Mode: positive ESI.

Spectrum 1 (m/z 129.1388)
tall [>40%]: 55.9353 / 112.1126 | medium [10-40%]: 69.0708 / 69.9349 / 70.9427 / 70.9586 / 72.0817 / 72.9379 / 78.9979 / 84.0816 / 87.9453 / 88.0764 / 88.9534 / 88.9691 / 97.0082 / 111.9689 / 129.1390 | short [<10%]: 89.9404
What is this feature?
Ion formula C7H17N2+; adduct and structure open. Another ion of the same compound would help confirm this. Much of the strong signal is not assigned to this ion. The spectrum may be mixed. It comes off at 0.6 min. Energy setting: 30.

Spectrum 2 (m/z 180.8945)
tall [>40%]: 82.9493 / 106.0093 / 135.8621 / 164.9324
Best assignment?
Reads as inorganic or metal-containing ion. It comes off at 0.8 min. Energy setting: 30.

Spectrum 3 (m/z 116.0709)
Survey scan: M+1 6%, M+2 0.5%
tall [>40%]: 70.0660 [C4H8N+ (loss of CH2O2)] | medium [10-40%]: 116.0711 [precursor]
Which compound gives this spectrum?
Ion formula C5H10NO2+; adduct and structure open. Class: Carboxylic acids and derivatives. Possibly formed in the source. It comes off at 0.8 min. Energy setting: 30.

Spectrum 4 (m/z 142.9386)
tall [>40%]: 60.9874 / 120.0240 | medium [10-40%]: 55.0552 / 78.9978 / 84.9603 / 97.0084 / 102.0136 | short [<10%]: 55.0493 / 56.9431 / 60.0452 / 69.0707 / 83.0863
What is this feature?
Not annotated. The spectrum may be mixed. It comes off at 0.9 min. Energy setting: 30.

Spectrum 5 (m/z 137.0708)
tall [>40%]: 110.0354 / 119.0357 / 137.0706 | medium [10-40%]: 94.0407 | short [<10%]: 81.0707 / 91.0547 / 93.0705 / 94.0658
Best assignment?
Ion formula C7H9N2O+; adduct and structure open. The spectrum may be mixed. It comes off at 0.9 min. Energy setting: 30.

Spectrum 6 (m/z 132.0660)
tall [>40%]: 90.0556 [C3H8NO2+ (loss of C2H2O)] | medium [10-40%]: 72.9379 | short [<10%]: 86.0607 [C4H8NO+ (loss of CH2O2)] / 86.0971 / 87.0560 / 90.9040 / 113.9637 / 114.0667
Annotation?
C5H10NO3+; most likely C5H9NO3 as [M+H]+. No structure assigned. Class: Carboxylic acids and derivatives. The spectrum may be mixed. It comes off at 1.0 min. Energy setting: 30.
Candidates for C5H9NO3 [M+H]+, with the chance of each: 0.19 N-acetylalanine, CC(=O)NC(C)C(=O)O; 0.14 2-(1-hydroxyethenylamino)propanoic acid, C=C(O)NC(C)C(=O)O; 0.06 4-hydroxyproline, O=C(O)C1CC(O)CN1; 0.61 none of these

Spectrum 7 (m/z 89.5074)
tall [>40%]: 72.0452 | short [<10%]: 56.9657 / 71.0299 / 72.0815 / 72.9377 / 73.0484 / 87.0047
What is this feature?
Unassigned. The spectrum may be mixed. It comes off at 1.1 min. Energy setting: 30.

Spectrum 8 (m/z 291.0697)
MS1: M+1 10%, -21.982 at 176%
tall [>40%]: 159.0280 [C5H4N4NaO+ (loss of C5H8O4)] | medium [10-40%]: 164.9322 | short [<10%]: 84.9603 / 195.2211
Identity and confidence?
[M+Na]+ of C10H12N4O5; a weak lead is Inosine, O=c1nc[nH]c2c1ncn2C1OC(CO)C(O)C1O or something close to it. It comes off at 1.5 min. Energy setting: 30.
Candidates for C10H12N4O5 [M+Na]+, with the chance of each: 0.41 Inosine, O=c1nc[nH]c2c1ncn2C1OC(CO)C(O)C1O; 0.59 none of these

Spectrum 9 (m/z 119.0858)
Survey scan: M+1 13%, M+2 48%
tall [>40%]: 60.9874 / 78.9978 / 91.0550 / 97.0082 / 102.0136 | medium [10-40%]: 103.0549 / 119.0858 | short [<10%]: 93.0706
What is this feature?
Precursor loses C2H4 to 91.0550. Low-mass fragments fit 103.0549 C8H7+, 91.0550 C7H7+. Commonly read as 91.0550 (benzyl or tropylium), though other structures fit. It comes off at 1.8 min. Energy setting: 30.

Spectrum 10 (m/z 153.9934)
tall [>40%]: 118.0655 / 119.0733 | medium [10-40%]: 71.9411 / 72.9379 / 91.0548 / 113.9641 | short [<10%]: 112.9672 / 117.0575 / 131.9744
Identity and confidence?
Reads as inorganic or metal-containing ion. The spectrum may be mixed. It comes off at 2.0 min. Energy setting: 30.

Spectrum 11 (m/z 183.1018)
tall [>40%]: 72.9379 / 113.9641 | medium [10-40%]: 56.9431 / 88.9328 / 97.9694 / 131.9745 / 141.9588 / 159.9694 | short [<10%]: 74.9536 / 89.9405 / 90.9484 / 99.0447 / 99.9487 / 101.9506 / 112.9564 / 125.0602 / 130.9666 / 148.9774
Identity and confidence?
Reads as inorganic or metal-containing ion. The spectrum may be mixed. It comes off at 2.2 min. Energy setting: 30.

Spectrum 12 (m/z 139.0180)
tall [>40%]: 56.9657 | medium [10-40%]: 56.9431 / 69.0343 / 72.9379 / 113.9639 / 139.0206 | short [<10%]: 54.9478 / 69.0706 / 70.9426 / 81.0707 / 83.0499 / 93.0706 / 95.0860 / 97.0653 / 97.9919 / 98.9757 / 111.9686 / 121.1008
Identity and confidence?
Reads as inorganic or metal-containing ion. A better scan would help confirm this. The spectrum may be mixed. It comes off at 2.7 min. Energy setting: 30.

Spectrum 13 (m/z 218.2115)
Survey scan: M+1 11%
tall [>40%]: 88.0763 [C4H10NO+ (loss of C8H18O)] / 218.2118 [precursor] | medium [10-40%]: 70.0660 [C4H8N+ (loss of C8H20O2)] / 106.0869 [C4H12NO2+ (loss of C8H16)] / 164.9552 / 195.9356 / 200.2015 [C12H26NO+ (loss of H2O)] | short [<10%]: 57.0707 [C4H9+ (loss of C8H19NO2)] / 94.0198 / 130.9669 / 209.7959
Identity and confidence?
Ion formula C12H28NO2+; adduct and structure open. It comes off at 3.0 min. Energy setting: 30.
Candidates, with the chance of each: 0.30 Dodecanoic acid, CCCCCCCCCCCC(=O)O as [M+NH4]+; 0.22 2-[2-hydroxyethyl(octyl)amino]ethanol, CCCCCCCCN(CCO)CCO as [M+H]+; 0.06 Methyl undecanoate, CCCCCCCCCCC(=O)OC as [M+NH4]+; 0.42 none of these

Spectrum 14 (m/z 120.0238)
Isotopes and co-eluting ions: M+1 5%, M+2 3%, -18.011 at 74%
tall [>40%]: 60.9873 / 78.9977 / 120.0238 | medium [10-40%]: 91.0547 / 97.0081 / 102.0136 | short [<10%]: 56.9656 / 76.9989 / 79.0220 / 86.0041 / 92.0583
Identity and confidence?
Precursor loses H2O to 102.0136. It comes off at 3.8 min. Energy setting: 30.

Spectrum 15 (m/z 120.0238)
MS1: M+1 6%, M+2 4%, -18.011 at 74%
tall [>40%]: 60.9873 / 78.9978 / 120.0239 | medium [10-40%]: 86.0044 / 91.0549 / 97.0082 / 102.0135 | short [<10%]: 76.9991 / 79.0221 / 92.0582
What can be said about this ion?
Precursor loses H2O to 102.0135. It comes off at 4.3 min. Energy setting: 30.

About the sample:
Instrument: Thermo Q Exactive Orbitrap
Sample metadata: method: positive mode, reversed phase; run type: pooled QC; chromatography: Reversed phase; Acquity UPLC HSS T3 (150 x 2.1mm,1.8um); material: Cultured cells
Project: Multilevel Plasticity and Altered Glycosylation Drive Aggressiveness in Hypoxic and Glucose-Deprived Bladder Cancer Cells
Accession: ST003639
